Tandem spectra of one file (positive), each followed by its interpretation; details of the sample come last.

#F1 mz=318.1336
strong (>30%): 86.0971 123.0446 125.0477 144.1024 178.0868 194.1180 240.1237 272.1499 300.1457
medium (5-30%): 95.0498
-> Ion formula probably C17H20NO5+. The call may need more than this one scan. Eluted at 6.2 min.
Structure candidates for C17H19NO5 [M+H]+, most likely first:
- 12% CC(C)C(NC(=O)C=CC=Cc1ccc2c(c1)OCO2)C(=O)O
- 3% CC(CCNC(=O)C=CC=Cc1ccc2c(c1)OCO2)C(=O)O (in silico)
- 85% none of these
Peaks:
- 86.0971 C5H12N+
- 95.0498 C6H7O+
- 123.0446 C7H7O2+ loss of C10H13NO3
- 125.0477 C6H7NO2+•
- 144.1024 C7H14NO2+ loss of C10H6O3
- 178.0868 C10H12NO2+ loss of C7H8O3
- 194.1180 C11H16NO2+ loss of C6H4O3

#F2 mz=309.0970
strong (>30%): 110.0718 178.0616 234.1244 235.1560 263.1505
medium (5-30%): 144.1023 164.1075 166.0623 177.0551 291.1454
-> Ion formula probably C15H17O7+. The call may need more than this one scan. Some main peaks are unassigned, so the spectrum may be mixed. Eluted at 6.2 min.

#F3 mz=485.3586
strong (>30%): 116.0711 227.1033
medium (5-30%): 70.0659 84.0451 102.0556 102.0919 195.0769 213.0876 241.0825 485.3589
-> Ion formula probably C26H49N2O6+. Eluted at 6.2 min.
Peaks:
- 70.0659 C4H8N+
- 84.0451 C4H6NO+
- 102.0556 C4H8NO2+
- 102.0919 C5H12NO+
- 116.0711 C5H10NO2+
- 195.0769 C9H11N2O3+
- 213.0876 C9H13N2O4+
- 227.1033 C10H15N2O4+
- 241.0825 C10H13N2O5+
- 485.3589 C26H49N2O6+ (precursor)

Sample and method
Source given for the study: cereal vinegar sediment (food)
MS platform: Q Exactive HF-X
Study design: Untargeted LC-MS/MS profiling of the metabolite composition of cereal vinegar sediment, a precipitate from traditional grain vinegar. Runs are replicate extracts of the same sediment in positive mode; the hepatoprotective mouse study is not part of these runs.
Material: cereal vinegar sediment
Method: positive mode, HSS T3, Q Exactive HF-X
Extract: 80% methanol
Project: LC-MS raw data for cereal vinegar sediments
Keywords: cereal vinegar sediment, LC-MS
Accession: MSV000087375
